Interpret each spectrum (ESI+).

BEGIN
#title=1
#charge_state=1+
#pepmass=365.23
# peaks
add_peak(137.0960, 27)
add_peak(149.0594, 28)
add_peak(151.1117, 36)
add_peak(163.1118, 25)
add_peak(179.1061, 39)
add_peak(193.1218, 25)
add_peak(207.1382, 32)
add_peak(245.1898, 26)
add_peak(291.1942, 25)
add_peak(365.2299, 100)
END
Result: Low-mass fragments fit 163.1118 C11H15O+, 151.1117 C10H15O+, 137.0960 C9H13O+. No confident formula. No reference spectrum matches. RT = 270 s

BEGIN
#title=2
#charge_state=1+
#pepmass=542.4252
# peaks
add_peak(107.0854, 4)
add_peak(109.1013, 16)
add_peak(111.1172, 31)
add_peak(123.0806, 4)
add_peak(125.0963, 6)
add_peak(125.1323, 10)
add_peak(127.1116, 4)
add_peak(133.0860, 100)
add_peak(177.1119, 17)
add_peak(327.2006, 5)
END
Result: Low-mass fragments fit 133.0860 C6H13O3+, 125.1323 C9H17+, 125.0963 C8H13O+, 111.1172 C8H15+, 109.1013 C8H13+. Possible markers: 133.0860 (polyethylene glycol unit). No confident formula. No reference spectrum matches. RT = 270 s

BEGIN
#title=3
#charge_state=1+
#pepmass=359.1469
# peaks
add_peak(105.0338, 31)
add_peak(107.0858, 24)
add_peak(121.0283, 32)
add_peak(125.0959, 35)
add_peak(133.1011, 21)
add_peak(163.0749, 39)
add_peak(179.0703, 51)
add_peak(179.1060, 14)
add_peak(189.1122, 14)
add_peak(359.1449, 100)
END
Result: Low-mass fragments fit 133.1011 C10H13+, 125.0959 C8H13O+, 107.0858 C8H11+. No confident formula. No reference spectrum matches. RT = 270 s

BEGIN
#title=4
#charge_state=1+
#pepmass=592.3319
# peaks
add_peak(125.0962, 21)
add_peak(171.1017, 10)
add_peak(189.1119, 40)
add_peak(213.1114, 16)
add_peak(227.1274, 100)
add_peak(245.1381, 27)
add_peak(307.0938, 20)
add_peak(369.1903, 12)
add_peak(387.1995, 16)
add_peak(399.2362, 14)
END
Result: Low-mass fragments fit 171.1017 C9H15O3+, 125.0962 C8H13O+. No confident formula. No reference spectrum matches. RT = 270 s

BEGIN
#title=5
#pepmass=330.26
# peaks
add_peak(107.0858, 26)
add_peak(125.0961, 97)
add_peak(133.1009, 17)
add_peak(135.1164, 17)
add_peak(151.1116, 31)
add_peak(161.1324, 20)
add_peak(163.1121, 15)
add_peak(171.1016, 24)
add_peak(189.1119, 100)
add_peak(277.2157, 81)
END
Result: Low-mass fragments fit 125.0961 C8H13O+, 107.0858 C8H11+. No confident formula. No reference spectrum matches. RT = 270 s

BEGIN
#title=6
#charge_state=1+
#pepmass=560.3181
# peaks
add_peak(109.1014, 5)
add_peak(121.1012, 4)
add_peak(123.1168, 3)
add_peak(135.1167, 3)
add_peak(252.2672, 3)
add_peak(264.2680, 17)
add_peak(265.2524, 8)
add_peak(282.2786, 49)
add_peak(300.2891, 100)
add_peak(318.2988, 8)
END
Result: Low-mass fragments fit 109.1014 C8H13+. No confident formula. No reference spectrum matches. RT = 271 s

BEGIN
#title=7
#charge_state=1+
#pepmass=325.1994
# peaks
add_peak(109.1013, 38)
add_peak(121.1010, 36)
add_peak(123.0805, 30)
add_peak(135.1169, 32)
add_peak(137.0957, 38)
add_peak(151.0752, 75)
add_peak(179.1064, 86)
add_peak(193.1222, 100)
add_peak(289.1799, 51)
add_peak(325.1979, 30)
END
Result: Low-mass fragments fit 137.0957 C9H13O+, 135.1169 C10H15+, 123.0805 C8H11O+, 109.1013 C8H13+. No confident formula. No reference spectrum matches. RT = 271 s

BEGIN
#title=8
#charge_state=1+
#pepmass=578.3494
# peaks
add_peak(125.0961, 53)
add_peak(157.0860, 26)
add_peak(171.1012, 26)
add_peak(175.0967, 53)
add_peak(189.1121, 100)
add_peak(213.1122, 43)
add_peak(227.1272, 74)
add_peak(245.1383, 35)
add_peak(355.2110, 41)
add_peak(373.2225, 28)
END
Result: Low-mass fragments fit 171.1012 C9H15O3+, 157.0860 C8H13O3+, 125.0961 C8H13O+. No confident formula. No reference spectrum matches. RT = 271 s

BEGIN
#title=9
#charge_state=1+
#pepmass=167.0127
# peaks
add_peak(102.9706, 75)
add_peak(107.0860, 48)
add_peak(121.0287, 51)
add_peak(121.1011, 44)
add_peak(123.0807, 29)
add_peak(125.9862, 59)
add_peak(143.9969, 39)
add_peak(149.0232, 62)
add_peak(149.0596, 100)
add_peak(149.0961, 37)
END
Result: Likely metal adduct ion. RT = 272 s

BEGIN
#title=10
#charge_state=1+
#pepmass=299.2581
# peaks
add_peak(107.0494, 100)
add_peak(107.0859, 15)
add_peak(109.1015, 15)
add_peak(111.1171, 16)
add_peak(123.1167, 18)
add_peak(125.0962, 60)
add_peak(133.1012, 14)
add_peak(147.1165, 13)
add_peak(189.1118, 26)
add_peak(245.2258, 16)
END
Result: Low-mass fragments fit 125.0962 C8H13O+, 123.1167 C9H15+, 111.1171 C8H15+, 109.1015 C8H13+. No confident formula. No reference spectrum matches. RT = 272 s

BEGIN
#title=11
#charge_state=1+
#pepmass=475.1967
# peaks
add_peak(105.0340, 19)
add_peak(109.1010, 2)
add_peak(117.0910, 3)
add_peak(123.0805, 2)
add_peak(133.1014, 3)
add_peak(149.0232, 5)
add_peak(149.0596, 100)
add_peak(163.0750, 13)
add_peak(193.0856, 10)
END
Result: No confident formula. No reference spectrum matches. RT = 272 s

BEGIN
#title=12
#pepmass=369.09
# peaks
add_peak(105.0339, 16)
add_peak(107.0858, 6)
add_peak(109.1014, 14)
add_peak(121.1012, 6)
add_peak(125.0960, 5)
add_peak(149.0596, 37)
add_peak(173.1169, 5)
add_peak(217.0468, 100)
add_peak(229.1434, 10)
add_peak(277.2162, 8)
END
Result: Low-mass fragments fit 125.0960 C8H13O+, 109.1014 C8H13+, 107.0858 C8H11+. No confident formula. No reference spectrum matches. RT = 273 s

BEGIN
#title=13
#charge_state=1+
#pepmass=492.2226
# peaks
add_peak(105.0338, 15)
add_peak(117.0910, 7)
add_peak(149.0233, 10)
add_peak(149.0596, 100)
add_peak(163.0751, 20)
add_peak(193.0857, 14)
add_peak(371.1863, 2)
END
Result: Low-mass fragments fit 117.0910 C6H13O2+. No confident formula. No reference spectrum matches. RT = 273 s

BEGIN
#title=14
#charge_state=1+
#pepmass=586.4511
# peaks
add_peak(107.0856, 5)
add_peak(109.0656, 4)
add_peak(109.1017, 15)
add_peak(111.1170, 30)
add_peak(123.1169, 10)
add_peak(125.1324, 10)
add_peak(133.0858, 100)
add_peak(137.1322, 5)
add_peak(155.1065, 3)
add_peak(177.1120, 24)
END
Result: Low-mass fragments fit 133.0858 C6H13O3+, 125.1324 C9H17+, 123.1169 C9H15+, 111.1170 C8H15+, 109.1017 C8H13+, 107.0856 C8H11+. Possible markers: 133.0858 (polyethylene glycol unit). No confident formula. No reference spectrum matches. RT = 274 s

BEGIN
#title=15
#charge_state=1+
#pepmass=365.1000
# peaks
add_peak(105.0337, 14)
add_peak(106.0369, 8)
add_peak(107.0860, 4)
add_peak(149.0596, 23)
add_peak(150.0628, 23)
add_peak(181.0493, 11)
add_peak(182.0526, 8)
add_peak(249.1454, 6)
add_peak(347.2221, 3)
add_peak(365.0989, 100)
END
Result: Low-mass fragments fit 107.0860 C8H11+. No confident formula. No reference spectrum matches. RT = 275 s

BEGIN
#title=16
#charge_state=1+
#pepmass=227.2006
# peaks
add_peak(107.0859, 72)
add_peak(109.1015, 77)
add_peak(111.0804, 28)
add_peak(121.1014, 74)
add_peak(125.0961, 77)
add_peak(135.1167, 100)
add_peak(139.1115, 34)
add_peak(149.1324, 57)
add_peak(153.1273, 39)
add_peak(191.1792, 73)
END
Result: Low-mass fragments fit 153.1273 C10H17O+, 139.1115 C9H15O+, 125.0961 C8H13O+, 111.0804 C7H11O+, 109.1015 C8H13+. No confident formula. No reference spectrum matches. RT = 275 s

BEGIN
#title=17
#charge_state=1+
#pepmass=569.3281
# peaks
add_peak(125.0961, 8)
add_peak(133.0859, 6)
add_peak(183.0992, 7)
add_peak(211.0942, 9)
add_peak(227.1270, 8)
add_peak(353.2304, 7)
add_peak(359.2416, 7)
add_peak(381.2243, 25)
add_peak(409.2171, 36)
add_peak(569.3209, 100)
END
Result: Low-mass fragments fit 133.0859 C6H13O3+, 125.0961 C8H13O+. Possible markers: 133.0859 (polyethylene glycol unit). No confident formula. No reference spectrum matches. RT = 276 s

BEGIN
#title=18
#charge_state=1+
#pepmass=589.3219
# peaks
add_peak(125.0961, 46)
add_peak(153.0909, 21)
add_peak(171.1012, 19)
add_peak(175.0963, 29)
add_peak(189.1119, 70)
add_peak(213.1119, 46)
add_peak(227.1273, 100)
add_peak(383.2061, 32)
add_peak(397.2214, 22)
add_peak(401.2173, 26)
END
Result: Low-mass fragments fit 171.1012 C9H15O3+, 125.0961 C8H13O+. No confident formula. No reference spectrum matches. RT = 276 s

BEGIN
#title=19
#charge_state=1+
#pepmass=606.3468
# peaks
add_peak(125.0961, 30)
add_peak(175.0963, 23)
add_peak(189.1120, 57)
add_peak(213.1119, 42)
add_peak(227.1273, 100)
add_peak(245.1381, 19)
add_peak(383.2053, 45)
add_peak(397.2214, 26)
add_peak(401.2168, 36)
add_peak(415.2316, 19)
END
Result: Low-mass fragments fit 125.0961 C8H13O+. No confident formula. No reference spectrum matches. RT = 276 s

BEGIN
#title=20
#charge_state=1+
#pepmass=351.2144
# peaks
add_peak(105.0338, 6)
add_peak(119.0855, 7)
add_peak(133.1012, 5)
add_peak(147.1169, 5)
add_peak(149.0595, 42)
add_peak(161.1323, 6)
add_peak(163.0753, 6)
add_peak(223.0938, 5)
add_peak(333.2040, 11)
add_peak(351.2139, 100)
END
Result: Low-mass fragments fit 161.1323 C12H17+, 147.1169 C11H15+, 133.1012 C10H13+, 119.0855 C9H11+. No confident formula. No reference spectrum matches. RT = 277 s

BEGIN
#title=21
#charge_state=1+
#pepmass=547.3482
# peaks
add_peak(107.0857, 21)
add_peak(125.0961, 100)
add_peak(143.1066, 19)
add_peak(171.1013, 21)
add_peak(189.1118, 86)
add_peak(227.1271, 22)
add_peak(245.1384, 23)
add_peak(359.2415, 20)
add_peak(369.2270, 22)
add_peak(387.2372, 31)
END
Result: Low-mass fragments fit 171.1013 C9H15O3+, 143.1066 C8H15O2+, 125.0961 C8H13O+, 107.0857 C8H11+. No confident formula. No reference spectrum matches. RT = 277 s

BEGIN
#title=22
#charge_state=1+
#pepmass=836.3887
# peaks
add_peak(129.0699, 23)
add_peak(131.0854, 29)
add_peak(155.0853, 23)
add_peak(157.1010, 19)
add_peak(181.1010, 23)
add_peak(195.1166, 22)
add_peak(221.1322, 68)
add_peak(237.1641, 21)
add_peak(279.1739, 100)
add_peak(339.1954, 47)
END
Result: Low-mass fragments fit 157.1010 C12H13+, 155.0853 C12H11+, 131.0854 C10H11+, 129.0699 C10H9+. No confident formula. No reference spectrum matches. RT = 277 s

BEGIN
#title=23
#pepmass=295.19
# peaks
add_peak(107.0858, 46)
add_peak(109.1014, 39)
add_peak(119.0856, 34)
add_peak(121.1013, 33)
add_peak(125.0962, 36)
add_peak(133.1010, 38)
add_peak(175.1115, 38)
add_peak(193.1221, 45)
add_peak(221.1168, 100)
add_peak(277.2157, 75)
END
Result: Low-mass fragments fit 133.1010 C10H13+, 125.0962 C8H13O+, 119.0856 C9H11+, 109.1014 C8H13+, 107.0858 C8H11+. No confident formula. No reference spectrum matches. RT = 278 s

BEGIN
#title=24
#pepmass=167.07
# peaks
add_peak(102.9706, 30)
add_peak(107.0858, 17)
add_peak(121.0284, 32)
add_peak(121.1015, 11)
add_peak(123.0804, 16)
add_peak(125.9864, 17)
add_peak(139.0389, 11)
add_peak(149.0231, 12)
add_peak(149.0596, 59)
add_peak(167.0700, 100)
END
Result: Low-mass fragments fit 139.0389 C7H7O3+, 123.0804 C8H11O+, 107.0858 C8H11+. No confident formula. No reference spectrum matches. RT = 278 s

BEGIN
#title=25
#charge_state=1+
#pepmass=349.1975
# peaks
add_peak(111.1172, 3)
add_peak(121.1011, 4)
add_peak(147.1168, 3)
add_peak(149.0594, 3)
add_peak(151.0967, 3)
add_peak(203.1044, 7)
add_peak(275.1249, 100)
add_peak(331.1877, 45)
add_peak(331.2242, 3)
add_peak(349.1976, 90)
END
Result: No confident formula. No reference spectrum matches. RT = 278 s

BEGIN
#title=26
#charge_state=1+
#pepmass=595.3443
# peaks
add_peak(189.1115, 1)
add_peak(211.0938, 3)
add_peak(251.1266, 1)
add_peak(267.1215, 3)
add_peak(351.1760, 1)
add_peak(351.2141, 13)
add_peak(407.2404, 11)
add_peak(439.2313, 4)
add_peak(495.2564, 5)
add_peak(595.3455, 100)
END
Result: No confident formula. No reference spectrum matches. RT = 279 s

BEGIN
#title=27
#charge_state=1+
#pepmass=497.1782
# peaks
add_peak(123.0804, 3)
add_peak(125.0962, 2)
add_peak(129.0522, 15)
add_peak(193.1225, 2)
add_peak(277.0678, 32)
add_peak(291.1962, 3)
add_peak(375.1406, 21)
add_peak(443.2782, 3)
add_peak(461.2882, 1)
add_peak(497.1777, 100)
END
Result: Low-mass fragments fit 125.0962 C8H13O+, 123.0804 C8H11O+. No confident formula. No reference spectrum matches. RT = 279 s

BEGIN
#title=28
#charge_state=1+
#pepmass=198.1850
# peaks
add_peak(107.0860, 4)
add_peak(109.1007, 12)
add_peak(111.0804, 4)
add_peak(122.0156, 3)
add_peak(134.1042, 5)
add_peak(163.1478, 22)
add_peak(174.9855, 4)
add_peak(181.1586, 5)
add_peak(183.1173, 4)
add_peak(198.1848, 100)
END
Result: Low-mass fragments fit 111.0804 C7H11O+, 109.1007 C8H13+. No confident formula. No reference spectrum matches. RT = 280 s

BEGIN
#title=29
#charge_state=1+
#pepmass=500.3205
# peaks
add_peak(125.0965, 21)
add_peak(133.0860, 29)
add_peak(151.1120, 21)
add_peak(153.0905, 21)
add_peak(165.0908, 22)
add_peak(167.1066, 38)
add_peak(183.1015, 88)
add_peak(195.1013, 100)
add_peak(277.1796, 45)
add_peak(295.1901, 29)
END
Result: Low-mass fragments fit 151.1120 C10H15O+, 133.0860 C6H13O3+, 125.0965 C8H13O+. Possible markers: 133.0860 (polyethylene glycol unit). No confident formula. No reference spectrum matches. RT = 280 s

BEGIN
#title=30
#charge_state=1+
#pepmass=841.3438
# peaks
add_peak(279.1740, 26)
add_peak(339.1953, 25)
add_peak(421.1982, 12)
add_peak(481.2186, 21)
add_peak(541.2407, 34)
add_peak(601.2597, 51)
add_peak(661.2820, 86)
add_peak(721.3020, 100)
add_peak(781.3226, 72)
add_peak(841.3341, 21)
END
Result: No confident formula. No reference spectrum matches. RT = 281 s

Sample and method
Listed for the study as a whole: Homo sapiens, Felis catus
MS platform: qExactive
Extract: 70% methanol swab extract
Method: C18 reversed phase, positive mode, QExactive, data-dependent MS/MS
Data set: Fermentation Festival Samples GNPS
